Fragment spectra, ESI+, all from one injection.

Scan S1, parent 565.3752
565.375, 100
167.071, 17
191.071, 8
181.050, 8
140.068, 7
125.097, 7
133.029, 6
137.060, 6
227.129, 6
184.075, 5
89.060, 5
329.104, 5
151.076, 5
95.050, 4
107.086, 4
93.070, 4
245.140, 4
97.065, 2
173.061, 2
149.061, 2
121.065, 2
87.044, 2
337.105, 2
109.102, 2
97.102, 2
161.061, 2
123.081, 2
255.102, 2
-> Small ions: 125.097 C8H13O+, 121.065 C8H9O+, 109.102 C8H13+, 107.086 C8H11+, 97.102 C7H13+, 97.065 C6H9O+, 95.050 C6H7O+, 93.070 C7H9+, 89.060 C4H9O2+, 87.044 C4H7O2+. No formula scored well. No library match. Eluted at 2.8 min.

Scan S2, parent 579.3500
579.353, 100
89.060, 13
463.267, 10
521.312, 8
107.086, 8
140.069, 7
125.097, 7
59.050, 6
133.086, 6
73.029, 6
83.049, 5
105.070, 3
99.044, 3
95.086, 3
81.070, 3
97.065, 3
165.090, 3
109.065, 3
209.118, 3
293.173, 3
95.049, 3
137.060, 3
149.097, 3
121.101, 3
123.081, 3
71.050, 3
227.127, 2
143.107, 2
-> Small ions: 149.097 C10H13O+, 143.107 C8H15O2+, 133.086 C6H13O3+, 125.097 C8H13O+, 123.081 C8H11O+, 121.101 C9H13+, 109.065 C7H9O+, 107.086 C8H11+, 105.070 C8H9+, 95.086 C7H11+, 95.049 C6H7O+, 89.060 C4H9O2+, 81.070 C6H9+, 73.029 C3H5O2+, 71.050 C4H7O+, 59.050 C3H7O+. Formula candidates: C30H52NaO9+, score 0.10. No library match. Eluted at 2.7 min.

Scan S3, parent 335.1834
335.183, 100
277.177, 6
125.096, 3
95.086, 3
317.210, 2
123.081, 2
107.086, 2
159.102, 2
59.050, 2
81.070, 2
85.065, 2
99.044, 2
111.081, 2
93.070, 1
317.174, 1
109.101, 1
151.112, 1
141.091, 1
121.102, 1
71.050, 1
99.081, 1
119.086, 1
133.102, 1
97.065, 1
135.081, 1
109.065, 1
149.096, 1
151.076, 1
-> Ion formula probably C17H28NaO5+. This scan alone may not settle the call. Estimated probability 0.86. Eluted at 2.8 min.
Candidates for C17H28O5 [M+Na]+, with the chance of each: Arteether, CCOC1OC2OC3(C)CCC4C(C)CCC(C1C)C24OO3: 7%; C=CCC1(C)C2OC(C)(C)OC2OC1(C)C1COC(C)(C)O1: 5%; none of these: 88%
Peaks: 59.050 C3H7O+; 71.050 C4H7O+; 81.070 C6H9+; 85.065 C5H9O+; 93.070 C7H9+; 95.086 C7H11+; 97.065 C6H9O+; 99.044 C5H7O2+; 99.081 C6H11O+; 107.086 C8H11+; 109.065 C7H9O+; 109.101 C8H13+; 111.081 C7H11O+; 119.086 C9H11+; 121.102 C9H13+; 123.081 C8H11O+; 125.096 C8H13O+; 133.102 C10H13+; 135.081 C9H11O+; 141.091 C8H13O2+; 149.096 C10H13O+; 151.076 C9H11O2+; 151.112 C10H15O+; 159.102 C8H15O3+; 277.177 C15H26NaO3+ (C2H2O2 lost); 317.174 C17H26NaO4+ (H2O lost); 335.183 precursor

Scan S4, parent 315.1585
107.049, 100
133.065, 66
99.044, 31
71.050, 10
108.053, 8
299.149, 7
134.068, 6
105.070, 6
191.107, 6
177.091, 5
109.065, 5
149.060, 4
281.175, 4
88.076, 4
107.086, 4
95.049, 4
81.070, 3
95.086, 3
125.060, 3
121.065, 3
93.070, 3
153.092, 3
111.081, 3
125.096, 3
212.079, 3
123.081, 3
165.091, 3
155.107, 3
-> [M+H]+ of C19H22O4; probably Platyphyllonol, O=C(CCc1ccc(O)cc1)CC(O)CCc1ccc(O)cc1 or a near isomer. Estimated probability 0.77. Eluted at 2.6 min.
Candidates for C19H22O4 [M+H]+, with the chance of each: Platyphyllonol, O=C(CCc1ccc(O)cc1)CC(O)CCc1ccc(O)cc1: 37%; none of these: 63%
Peaks: 71.050 C4H7O+; 99.044 C5H7O2+; 105.070 C8H9+; 107.049 C7H7O+; 109.065 C7H9O+; 133.065 C9H9O+; 149.060 C9H9O2+; 177.091 C11H13O2+; 191.107 C12H15O2+

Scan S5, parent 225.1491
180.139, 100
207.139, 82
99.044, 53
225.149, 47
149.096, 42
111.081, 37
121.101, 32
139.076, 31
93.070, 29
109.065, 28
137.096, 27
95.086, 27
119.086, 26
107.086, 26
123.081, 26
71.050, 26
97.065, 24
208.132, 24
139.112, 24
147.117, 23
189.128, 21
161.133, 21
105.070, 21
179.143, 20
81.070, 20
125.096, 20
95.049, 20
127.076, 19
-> Likely formula C13H20O3 ([M+H]+, ion C13H21O3+). Estimated probability 0.87. Eluted at 2.5 min.
Peaks: 71.050 C4H7O+; 81.070 C6H9+; 93.070 C7H9+; 95.049 C6H7O+; 95.086 C7H11+; 97.065 C6H9O+; 99.044 C5H7O2+; 105.070 C8H9+; 107.086 C8H11+; 109.065 C7H9O+; 111.081 C7H11O+; 119.086 C9H11+; 121.101 C9H13+; 123.081 C8H11O+; 125.096 C8H13O+; 127.076 C7H11O2+ (C6H10O lost); 137.096 C9H13O+ (C4H8O2 lost); 139.076 C8H11O2+ (C5H10O lost); 139.112 C9H15O+ (C4H6O2 lost); 147.117 C11H15+ (C2H6O3 lost); 149.096 C10H13O+ (C3H8O2 lost); 161.133 C12H17+ (CH2O2 + H2O lost); 179.143 C12H19O+ (CH2O2 lost); 189.128 C13H17O+ (2 H2O lost); 207.139 C13H19O2+ (H2O lost); 225.149 precursor

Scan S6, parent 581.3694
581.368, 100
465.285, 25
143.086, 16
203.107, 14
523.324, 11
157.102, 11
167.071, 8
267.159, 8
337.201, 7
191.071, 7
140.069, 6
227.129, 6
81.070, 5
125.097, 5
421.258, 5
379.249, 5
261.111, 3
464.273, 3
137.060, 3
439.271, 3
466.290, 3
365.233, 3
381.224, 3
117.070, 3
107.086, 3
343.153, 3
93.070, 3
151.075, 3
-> Ion formula probably C32H53O9+. Estimated probability 0.60. Eluted at 2.9 min.
Peaks: 81.070 C6H9+; 93.070 C7H9+; 107.086 C8H11+; 117.070 C9H9+; 125.097 C8H13O+; 137.060 C8H9O2+; 143.086 C11H11+; 151.075 C9H11O2+; 157.102 C12H13+; 167.071 C9H11O3+; 191.071 C11H11O3+; 203.107 C13H15O2+; 227.129 C12H19O4+; 267.159 C15H23O4+; 337.201 C19H29O5+; 365.233 C21H33O5+; 379.249 C22H35O5+; 421.258 C24H37O6+; 439.271 C24H39O7+; 465.285 C26H41O7+; 581.368 precursor

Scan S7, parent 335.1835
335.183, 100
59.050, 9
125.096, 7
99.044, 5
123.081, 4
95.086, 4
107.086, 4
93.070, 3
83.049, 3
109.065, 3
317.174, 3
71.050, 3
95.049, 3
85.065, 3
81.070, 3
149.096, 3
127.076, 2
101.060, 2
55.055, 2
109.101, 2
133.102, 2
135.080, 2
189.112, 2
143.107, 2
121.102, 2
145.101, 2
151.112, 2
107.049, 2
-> Likely formula C17H28O5 ([M+Na]+, ion C17H28NaO5+). This scan alone may not settle the call. Estimated probability 0.74. Eluted at 2.6 min.
Peaks: 55.055 C4H7+; 59.050 C3H7O+; 71.050 C4H7O+; 81.070 C6H9+; 83.049 C5H7O+; 85.065 C5H9O+; 93.070 C7H9+; 95.049 C6H7O+; 95.086 C7H11+; 99.044 C5H7O2+; 101.060 C5H9O2+; 107.049 C7H7O+; 107.086 C8H11+; 109.065 C7H9O+; 109.101 C8H13+; 121.102 C9H13+; 123.081 C8H11O+; 125.096 C8H13O+; 127.076 C7H11O2+; 133.102 C10H13+; 135.080 C9H11O+; 143.107 C8H15O2+; 145.101 C11H13+; 149.096 C10H13O+; 151.112 C10H15O+; 189.112 C9H17O4+; 317.174 C17H26NaO4+ (H2O lost); 335.183 precursor

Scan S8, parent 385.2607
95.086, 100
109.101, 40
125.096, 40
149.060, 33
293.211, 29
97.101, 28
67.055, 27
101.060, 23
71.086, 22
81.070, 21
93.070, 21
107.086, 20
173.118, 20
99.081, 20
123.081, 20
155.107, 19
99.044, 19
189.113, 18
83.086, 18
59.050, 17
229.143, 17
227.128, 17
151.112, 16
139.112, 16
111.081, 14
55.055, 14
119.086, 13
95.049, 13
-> Ion formula probably C21H37O6+. Estimated probability 0.56. Eluted at 3.0 min.
Peaks: 55.055 C4H7+; 59.050 C3H7O+; 67.055 C5H7+; 71.086 C5H11+; 81.070 C6H9+; 83.086 C6H11+; 93.070 C7H9+; 95.049 C6H7O+; 95.086 C7H11+; 97.101 C7H13+; 99.044 C5H7O2+; 99.081 C6H11O+; 101.060 C5H9O2+; 107.086 C8H11+; 109.101 C8H13+; 111.081 C7H11O+; 119.086 C9H11+; 123.081 C8H11O+; 125.096 C8H13O+; 139.112 C9H15O+; 149.060 C9H9O2+; 151.112 C10H15O+; 155.107 C9H15O2+; 173.118 C9H17O3+; 189.113 C9H17O4+; 227.128 C12H19O4+; 229.143 C12H21O4+; 293.211 C18H29O3+ (C3H8O3 lost)

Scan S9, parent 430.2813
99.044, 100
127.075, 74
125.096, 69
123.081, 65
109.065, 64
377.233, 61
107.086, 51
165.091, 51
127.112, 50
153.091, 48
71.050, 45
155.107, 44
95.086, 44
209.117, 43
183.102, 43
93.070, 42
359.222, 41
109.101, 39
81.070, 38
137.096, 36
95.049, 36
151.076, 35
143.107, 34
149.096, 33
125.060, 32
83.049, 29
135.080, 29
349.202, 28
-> Likely formula C22H36O7 ([M+NH4]+, ion C22H40NO7+). This scan alone may not settle the call. Estimated probability 0.86. Eluted at 2.6 min.
Peaks: 71.050 C4H7O+; 81.070 C6H9+; 83.049 C5H7O+; 93.070 C7H9+; 95.049 C6H7O+; 95.086 C7H11+; 99.044 C5H7O2+; 107.086 C8H11+; 109.065 C7H9O+; 109.101 C8H13+; 123.081 C8H11O+; 125.060 C7H9O2+; 125.096 C8H13O+; 127.075 C7H11O2+; 127.112 C8H15O+; 135.080 C9H11O+; 137.096 C9H13O+; 143.107 C8H15O2+; 149.096 C10H13O+; 151.076 C9H11O2+; 153.091 C9H13O2+; 155.107 C9H15O2+; 165.091 C10H13O2+; 183.102 C10H15O3+; 209.117 C12H17O3+; 349.202 C20H29O5+ (C2H11NO2 lost); 359.222 C22H31O4+ (H9NO3 lost); 377.233 C22H33O5+ (2 H2O + NH3 lost)

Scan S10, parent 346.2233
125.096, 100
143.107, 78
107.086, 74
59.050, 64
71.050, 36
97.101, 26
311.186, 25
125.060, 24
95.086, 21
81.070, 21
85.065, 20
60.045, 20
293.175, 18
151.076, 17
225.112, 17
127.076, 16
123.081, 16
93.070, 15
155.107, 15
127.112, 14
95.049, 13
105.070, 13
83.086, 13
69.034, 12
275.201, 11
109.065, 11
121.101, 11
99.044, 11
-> Likely formula C17H28O6 ([M+NH4]+, ion C17H32NO6+). Estimated probability 0.83. Eluted at 2.5 min.
Peaks: 59.050 C3H7O+; 69.034 C4H5O+; 71.050 C4H7O+; 81.070 C6H9+; 83.086 C6H11+; 85.065 C5H9O+; 93.070 C7H9+; 95.049 C6H7O+; 95.086 C7H11+; 97.101 C7H13+; 99.044 C5H7O2+; 105.070 C8H9+; 107.086 C8H11+; 109.065 C7H9O+; 121.101 C9H13+; 123.081 C8H11O+; 125.060 C7H9O2+; 125.096 C8H13O+; 127.076 C7H11O2+; 127.112 C8H15O+; 143.107 C8H15O2+; 151.076 C9H11O2+; 155.107 C9H15O2+; 293.175 C17H25O4+ (2 H2O + NH3 lost); 311.186 C17H27O5+ (H2O + NH3 lost)

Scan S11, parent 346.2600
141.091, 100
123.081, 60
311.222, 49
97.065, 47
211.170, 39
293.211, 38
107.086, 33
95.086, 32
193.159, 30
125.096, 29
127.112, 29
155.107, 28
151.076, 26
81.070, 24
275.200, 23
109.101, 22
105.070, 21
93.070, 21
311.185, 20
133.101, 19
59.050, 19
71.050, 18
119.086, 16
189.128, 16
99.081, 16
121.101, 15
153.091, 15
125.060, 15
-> Ion formula probably C18H36NO5+. Estimated probability 0.56. Eluted at 2.7 min.
Peaks: 59.050 C3H7O+; 71.050 C4H7O+; 81.070 C6H9+; 93.070 C7H9+; 95.086 C7H11+; 97.065 C6H9O+; 99.081 C6H11O+; 105.070 C8H9+; 107.086 C8H11+; 109.101 C8H13+; 119.086 C9H11+; 121.101 C9H13+; 123.081 C8H11O+; 125.060 C7H9O2+; 125.096 C8H13O+; 127.112 C8H15O+; 133.101 C10H13+; 141.091 C8H13O2+; 151.076 C9H11O2+; 153.091 C9H13O2+; 155.107 C9H15O2+; 189.128 C13H17O+; 211.170 C13H23O2+; 275.200 C18H27O2+ (H9NO3 lost); 293.211 C18H29O3+ (2 H2O + NH3 lost); 311.222 C18H31O4+ (H2O + NH3 lost)

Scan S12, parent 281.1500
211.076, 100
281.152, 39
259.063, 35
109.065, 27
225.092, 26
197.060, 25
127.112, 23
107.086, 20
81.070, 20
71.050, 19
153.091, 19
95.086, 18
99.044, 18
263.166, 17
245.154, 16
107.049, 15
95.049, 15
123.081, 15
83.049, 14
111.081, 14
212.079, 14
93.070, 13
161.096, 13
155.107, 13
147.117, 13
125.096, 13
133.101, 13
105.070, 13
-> Small ions: 147.117 C11H15+, 133.101 C10H13+, 127.112 C8H15O+, 125.096 C8H13O+, 107.086 C8H11+, 105.070 C8H9+, 95.086 C7H11+, 93.070 C7H9+, 83.049 C5H7O+, 81.070 C6H9+, 71.050 C4H7O+. No formula scored well. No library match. Eluted at 2.6 min.

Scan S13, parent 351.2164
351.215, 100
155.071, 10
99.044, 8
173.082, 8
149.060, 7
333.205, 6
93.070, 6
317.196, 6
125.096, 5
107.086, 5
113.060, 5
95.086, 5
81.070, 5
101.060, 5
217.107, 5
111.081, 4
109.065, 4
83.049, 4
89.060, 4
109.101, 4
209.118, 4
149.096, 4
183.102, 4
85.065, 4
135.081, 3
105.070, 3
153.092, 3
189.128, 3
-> Ion formula probably C20H31O5+. This scan alone may not settle the call. Estimated probability 0.84. Eluted at 3.0 min.
Peaks: 81.070 C6H9+; 83.049 C5H7O+; 85.065 C5H9O+; 93.070 C7H9+; 95.086 C7H11+; 99.044 C5H7O2+; 101.060 C5H9O2+; 105.070 C8H9+; 107.086 C8H11+; 109.065 C7H9O+; 109.101 C8H13+; 111.081 C7H11O+; 113.060 C6H9O2+; 125.096 C8H13O+; 135.081 C9H11O+; 149.060 C9H9O2+; 149.096 C10H13O+; 153.092 C9H13O2+; 155.071 C8H11O3+; 173.082 C8H13O4+; 183.102 C10H15O3+; 189.128 C13H17O+; 209.118 C12H17O3+; 217.107 C10H17O5+; 333.205 C20H29O4+ (H2O lost); 351.215 precursor

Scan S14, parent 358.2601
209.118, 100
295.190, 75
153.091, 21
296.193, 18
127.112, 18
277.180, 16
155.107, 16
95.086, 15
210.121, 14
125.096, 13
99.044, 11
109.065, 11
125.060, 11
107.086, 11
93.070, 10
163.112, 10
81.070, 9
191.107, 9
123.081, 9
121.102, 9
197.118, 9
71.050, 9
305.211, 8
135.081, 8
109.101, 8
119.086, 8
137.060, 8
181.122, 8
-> Likely formula C19H32O5 ([M+NH4]+, ion C19H36NO5+). This scan alone may not settle the call. Estimated probability 0.80. Eluted at 2.7 min.
Peaks: 71.050 C4H7O+; 81.070 C6H9+; 93.070 C7H9+; 95.086 C7H11+; 99.044 C5H7O2+; 107.086 C8H11+; 109.065 C7H9O+; 109.101 C8H13+; 119.086 C9H11+; 121.102 C9H13+; 123.081 C8H11O+; 125.060 C7H9O2+; 125.096 C8H13O+; 127.112 C8H15O+; 135.081 C9H11O+; 137.060 C8H9O2+; 153.091 C9H13O2+; 155.107 C9H15O2+; 163.112 C11H15O+; 181.122 C11H17O2+; 191.107 C12H15O2+; 197.118 C11H17O3+; 277.180 C17H25O3+ (C2H11NO2 lost); 295.190 C17H27O4+ (C2H9NO lost); 305.211 C19H29O3+ (2 H2O + NH3 lost)

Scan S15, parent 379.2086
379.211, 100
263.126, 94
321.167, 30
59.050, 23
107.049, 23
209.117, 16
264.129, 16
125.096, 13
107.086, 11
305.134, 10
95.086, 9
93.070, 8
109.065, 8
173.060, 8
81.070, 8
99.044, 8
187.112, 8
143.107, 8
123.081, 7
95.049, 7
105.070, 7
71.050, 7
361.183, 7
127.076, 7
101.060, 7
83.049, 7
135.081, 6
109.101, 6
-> Small ions: 109.101 C8H13+, 109.065 C7H9O+, 107.086 C8H11+, 105.070 C8H9+, 95.086 C7H11+, 93.070 C7H9+, 83.049 C5H7O+, 81.070 C6H9+, 71.050 C4H7O+, 59.050 C3H7O+. Formula candidates: C16H31N2O8+, score 0.13. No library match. Eluted at 2.5 min.

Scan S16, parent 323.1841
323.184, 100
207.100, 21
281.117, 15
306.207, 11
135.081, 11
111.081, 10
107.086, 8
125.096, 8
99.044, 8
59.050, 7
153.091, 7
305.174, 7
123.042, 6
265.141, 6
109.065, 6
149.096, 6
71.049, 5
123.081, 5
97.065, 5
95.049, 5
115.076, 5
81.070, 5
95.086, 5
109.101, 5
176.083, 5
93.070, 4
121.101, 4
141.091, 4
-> The ion is C18H27O5+. This scan alone may not settle the call. Estimated probability 0.94. Eluted at 2.4 min.
Peaks: 59.050 C3H7O+; 71.049 C4H7O+; 81.070 C6H9+; 93.070 C7H9+; 95.049 C6H7O+; 95.086 C7H11+; 97.065 C6H9O+; 99.044 C5H7O2+; 107.086 C8H11+; 109.065 C7H9O+; 109.101 C8H13+; 111.081 C7H11O+; 115.076 C6H11O2+; 121.101 C9H13+; 123.081 C8H11O+; 125.096 C8H13O+; 135.081 C9H11O+; 141.091 C8H13O2+; 149.096 C10H13O+; 153.091 C9H13O2+; 176.083 C11H12O2+•; 305.174 C18H25O4+ (H2O lost); 323.184 precursor

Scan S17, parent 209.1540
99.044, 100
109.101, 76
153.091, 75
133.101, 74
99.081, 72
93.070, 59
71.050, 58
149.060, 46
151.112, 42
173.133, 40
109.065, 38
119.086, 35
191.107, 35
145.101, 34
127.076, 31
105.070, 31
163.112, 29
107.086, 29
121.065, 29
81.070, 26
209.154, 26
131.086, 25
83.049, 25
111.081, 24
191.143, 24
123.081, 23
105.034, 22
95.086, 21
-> Likely formula C13H20O2 ([M+H]+, ion C13H21O2+). Estimated probability 0.81. Eluted at 2.5 min.
Peaks: 71.050 C4H7O+; 81.070 C6H9+; 83.049 C5H7O+; 93.070 C7H9+; 95.086 C7H11+; 99.044 C5H7O2+; 99.081 C6H11O+; 105.034 C7H5O+; 105.070 C8H9+; 107.086 C8H11+; 109.065 C7H9O+; 109.101 C8H13+; 111.081 C7H11O+ (C6H10O lost); 119.086 C9H11+ (C4H10O2 lost); 121.065 C8H9O+ (C5H12O lost); 123.081 C8H11O+ (C5H10O lost); 127.076 C7H11O2+ (C6H10 lost); 131.086 C10H11+ (C3H10O2 lost); 133.101 C10H13+ (C3H8O2 lost); 145.101 C11H13+ (C2H8O2 lost); 151.112 C10H15O+ (C3H6O lost); 153.091 C9H13O2+ (C4H8 lost); 163.112 C11H15O+ (C2H6O lost); 173.133 C13H17+ (2 H2O lost); 191.143 C13H19O+ (H2O lost); 209.154 precursor

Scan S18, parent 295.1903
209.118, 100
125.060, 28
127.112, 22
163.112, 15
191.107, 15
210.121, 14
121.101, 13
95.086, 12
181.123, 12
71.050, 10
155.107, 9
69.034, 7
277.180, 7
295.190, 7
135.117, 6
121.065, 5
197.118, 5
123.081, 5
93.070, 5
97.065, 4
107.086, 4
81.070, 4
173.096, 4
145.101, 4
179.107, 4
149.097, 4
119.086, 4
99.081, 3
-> Likely formula C17H26O4 ([M+H]+, ion C17H27O4+). Estimated probability 0.87. Eluted at 2.7 min.
Peaks: 69.034 C4H5O+; 71.050 C4H7O+; 81.070 C6H9+; 93.070 C7H9+; 95.086 C7H11+; 97.065 C6H9O+; 107.086 C8H11+; 121.065 C8H9O+; 121.101 C9H13+; 123.081 C8H11O+; 125.060 C7H9O2+; 127.112 C8H15O+; 135.117 C10H15+; 155.107 C9H15O2+; 163.112 C11H15O+; 181.123 C11H17O2+; 191.107 C12H15O2+; 197.118 C11H17O3+ (C6H10O lost); 209.118 C12H17O3+ (C5H10O lost); 277.180 C17H25O3+ (H2O lost); 295.190 precursor

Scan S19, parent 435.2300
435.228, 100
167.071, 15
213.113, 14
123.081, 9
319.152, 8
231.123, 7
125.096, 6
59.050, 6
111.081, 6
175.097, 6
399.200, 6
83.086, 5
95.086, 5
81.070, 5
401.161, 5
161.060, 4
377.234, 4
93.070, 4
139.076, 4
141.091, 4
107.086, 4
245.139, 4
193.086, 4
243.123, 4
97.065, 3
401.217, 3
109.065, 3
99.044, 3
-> Ion formula probably C26H36KO3+. This ion alone may not settle the call. Estimated probability 0.74. Eluted at 2.7 min.
Peaks: 59.050 C3H7O+; 81.070 C6H9+; 83.086 C6H11+; 93.070 C7H9+; 95.086 C7H11+; 97.065 C6H9O+; 99.044 C5H7O2+; 107.086 C8H11+; 109.065 C7H9O+; 111.081 C7H11O+; 123.081 C8H11O+; 125.096 C8H13O+; 139.076 C8H11O2+; 141.091 C8H13O2+; 161.060 C10H9O2+; 167.071 C9H11O3+; 193.086 C11H13O3+; 435.228 precursor

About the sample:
Organism or sample type: Homo sapiens
Instrument: Q Exactive
Method: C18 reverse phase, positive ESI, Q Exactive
Time: day 6
Material: arm skin swab
Extract: ethanol-water (9:1)
Tags: SEED, untargeted metabolomics, fecal
